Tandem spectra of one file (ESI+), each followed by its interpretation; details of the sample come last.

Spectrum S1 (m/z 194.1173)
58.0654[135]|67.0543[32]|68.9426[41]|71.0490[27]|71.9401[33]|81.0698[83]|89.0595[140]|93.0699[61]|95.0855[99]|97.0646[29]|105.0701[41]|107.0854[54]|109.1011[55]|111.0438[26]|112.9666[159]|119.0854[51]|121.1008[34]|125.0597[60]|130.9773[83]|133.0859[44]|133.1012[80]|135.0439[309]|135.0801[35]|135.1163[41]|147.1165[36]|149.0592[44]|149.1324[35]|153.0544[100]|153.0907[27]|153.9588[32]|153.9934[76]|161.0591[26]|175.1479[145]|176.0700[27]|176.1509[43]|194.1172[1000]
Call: Likely formula C11H15NO2 ([M+H]+, ion C11H16NO2+). Confidence 0.83. RT 8.3 min.
Structure candidates for C11H15NO2 [M+H]+, most likely first: 2-oxa-4-azatetracyclo[6.3.1.16,10.01,5]tridecan-3-one, O=C1NC2C3CC4CC(C3)CC2(C4)O1 (0.07) | 1-isocyanato-3-methyl-2-oxatricyclo[3.3.1.13,7]decane, CC12CC3CC(C1)CC(N=C=O)(C3)O2 (0.05) | other (0.88)

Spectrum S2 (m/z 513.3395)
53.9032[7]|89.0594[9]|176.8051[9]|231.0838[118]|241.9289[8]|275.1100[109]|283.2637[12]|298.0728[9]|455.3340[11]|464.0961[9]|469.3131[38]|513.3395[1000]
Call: Likely formula C26H50O8 ([M+Na]+, ion C26H50NaO8+). Confidence 0.72. RT 8.3 min.
Structure candidates for C26H50O8 [M+Na]+, most likely first: CCCCCCCCCCCCCCCC(=O)OCCOCCOCCOCCOCC(=O)O (0.13) | other (0.87)

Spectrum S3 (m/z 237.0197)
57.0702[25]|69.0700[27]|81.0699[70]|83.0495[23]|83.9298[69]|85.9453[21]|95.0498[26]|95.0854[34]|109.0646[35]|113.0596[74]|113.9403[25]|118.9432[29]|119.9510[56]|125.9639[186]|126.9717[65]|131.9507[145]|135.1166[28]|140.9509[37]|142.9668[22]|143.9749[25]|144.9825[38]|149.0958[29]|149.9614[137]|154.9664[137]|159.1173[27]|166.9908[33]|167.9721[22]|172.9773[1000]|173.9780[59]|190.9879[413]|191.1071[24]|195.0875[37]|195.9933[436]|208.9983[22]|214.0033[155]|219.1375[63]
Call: Likely inorganic or metal-containing ion. Confidence 0.80. RT 8.4 min.

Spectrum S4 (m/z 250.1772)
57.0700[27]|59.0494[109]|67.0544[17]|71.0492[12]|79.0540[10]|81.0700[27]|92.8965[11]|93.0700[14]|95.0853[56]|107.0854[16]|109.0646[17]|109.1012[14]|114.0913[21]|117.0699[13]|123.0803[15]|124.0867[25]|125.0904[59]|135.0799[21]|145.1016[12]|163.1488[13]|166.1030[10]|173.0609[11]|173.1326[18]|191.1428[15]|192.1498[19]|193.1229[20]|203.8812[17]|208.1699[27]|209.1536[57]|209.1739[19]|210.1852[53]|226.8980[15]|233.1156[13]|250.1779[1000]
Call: Tentatively 13-aminotridec-8-enoic acid, NCCCCC=CCCCCCCC(=O)O or a related isomer (C13H25NO2, [M+Na]+). Likely class: Fatty Acyls. This ion alone may not settle the call. Confidence 0.60. RT 8.4 min.

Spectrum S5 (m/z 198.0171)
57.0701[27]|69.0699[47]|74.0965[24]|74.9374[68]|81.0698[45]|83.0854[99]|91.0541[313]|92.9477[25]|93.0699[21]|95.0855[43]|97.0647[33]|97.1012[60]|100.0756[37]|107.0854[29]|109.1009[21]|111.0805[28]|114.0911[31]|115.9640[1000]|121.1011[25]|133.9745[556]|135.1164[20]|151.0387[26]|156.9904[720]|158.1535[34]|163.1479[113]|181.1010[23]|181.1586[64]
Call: No annotation. RT 8.5 min.

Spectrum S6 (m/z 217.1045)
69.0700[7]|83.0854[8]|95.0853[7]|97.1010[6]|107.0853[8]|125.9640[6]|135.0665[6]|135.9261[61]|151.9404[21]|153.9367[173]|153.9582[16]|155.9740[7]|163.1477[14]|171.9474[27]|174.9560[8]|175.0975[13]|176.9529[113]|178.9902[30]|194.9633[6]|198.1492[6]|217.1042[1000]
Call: Best ion formula, uncertain: C8H18NaO5+. This scan alone may not settle the call. RT 8.5 min.

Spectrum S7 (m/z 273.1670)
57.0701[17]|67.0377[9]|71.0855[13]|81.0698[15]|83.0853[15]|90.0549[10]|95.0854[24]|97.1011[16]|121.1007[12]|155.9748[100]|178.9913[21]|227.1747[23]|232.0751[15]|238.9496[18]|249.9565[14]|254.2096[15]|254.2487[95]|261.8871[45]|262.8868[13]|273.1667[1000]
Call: Low-mass fragments fit 97.1011 C7H13+, 95.0854 C7H11+, 57.0701 C4H9+. RT 8.5 min.

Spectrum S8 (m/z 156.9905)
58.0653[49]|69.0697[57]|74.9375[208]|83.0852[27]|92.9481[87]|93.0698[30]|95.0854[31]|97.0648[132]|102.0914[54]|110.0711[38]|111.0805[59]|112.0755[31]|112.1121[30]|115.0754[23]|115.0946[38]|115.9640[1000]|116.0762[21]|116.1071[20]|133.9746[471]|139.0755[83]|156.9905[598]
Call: Likely inorganic or metal-containing ion. This scan alone may not settle the call. Confidence 0.78. RT 8.5 min.

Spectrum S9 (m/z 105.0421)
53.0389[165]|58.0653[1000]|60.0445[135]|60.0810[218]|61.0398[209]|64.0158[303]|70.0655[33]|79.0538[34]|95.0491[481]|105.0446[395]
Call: Low-mass fragments fit 60.0445 C2H6NO+, 53.0389 C4H5+. RT 8.6 min.

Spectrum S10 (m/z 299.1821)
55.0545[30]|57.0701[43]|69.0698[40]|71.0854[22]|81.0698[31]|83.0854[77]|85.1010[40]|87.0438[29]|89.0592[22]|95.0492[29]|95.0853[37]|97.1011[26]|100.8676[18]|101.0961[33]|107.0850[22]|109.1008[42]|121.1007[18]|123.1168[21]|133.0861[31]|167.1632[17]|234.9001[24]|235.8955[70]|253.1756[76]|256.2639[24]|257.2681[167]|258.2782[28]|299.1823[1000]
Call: Best ion formula, uncertain: C14H28NaO5+. This scan alone may not settle the call. Confidence 0.67. RT 8.7 min.
Structure candidates for C14H28O5 [M+Na]+, most likely first: 2,3,14-trihydroxytetradecanoic acid, O=C(O)C(O)C(O)CCCCCCCCCCCO (0.12) | other (0.88)

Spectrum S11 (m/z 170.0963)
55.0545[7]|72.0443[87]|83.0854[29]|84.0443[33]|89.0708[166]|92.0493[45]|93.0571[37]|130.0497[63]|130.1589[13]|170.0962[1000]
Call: Composition C12H12N+; not identified further. RT 8.7 min.

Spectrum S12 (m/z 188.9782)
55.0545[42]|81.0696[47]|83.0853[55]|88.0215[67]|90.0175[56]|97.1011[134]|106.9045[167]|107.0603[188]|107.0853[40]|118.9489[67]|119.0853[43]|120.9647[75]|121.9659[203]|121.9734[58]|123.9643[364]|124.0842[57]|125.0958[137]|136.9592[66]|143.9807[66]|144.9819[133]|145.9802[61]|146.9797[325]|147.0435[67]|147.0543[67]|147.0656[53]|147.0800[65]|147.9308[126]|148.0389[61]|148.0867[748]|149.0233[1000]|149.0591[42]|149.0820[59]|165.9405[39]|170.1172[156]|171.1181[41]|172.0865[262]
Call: Likely inorganic or metal-containing ion. This scan alone may not settle the call. Confidence 0.78. RT 8.8 min.

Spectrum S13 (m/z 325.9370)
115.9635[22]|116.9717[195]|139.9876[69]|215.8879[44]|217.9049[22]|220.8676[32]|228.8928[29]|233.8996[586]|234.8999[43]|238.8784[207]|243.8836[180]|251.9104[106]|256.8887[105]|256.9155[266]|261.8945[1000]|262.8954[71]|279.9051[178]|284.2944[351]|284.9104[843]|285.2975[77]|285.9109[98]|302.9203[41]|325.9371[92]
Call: Likely inorganic or metal-containing ion. Confidence 0.80. RT 8.8 min.

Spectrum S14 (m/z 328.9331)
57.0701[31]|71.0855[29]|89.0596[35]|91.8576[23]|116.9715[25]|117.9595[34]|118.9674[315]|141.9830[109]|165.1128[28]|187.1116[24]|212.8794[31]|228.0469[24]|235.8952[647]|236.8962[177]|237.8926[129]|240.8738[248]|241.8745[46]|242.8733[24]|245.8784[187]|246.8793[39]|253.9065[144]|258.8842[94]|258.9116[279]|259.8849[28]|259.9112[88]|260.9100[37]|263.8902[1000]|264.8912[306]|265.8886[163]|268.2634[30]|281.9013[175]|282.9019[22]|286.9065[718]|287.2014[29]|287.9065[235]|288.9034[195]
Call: Likely inorganic or metal-containing ion. Confidence 0.80. RT 8.8 min.

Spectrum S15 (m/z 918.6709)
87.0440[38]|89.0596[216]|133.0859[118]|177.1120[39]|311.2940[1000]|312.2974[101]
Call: Likely CCCCCCCCCCCCCCCCCC(=O)OCCOCCOCCOCCOCCOCCOCCOCCOCCOCCOCCOCCOCCOCCO or a close isomer (C46H92O16, [M+NH4]+). Confidence 0.70. RT 8.8 min.
Structure candidates for C46H92O16 [M+NH4]+, most likely first: CCCCCCCCCCCCCCCCCC(=O)OCCOCCOCCOCCOCCOCCOCCOCCOCCOCCOCCOCCOCCOCCO (0.70) | other (0.30)

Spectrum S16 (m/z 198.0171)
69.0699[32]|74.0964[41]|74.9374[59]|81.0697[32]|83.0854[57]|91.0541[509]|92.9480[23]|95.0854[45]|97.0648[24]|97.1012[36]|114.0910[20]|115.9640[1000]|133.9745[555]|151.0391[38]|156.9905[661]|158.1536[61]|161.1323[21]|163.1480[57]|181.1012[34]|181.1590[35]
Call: No annotation. RT 8.8 min.

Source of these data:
Acquired on: Q Exactive
Method: C18 positive ESI Q Exactive Plus
Run type: blank
Title: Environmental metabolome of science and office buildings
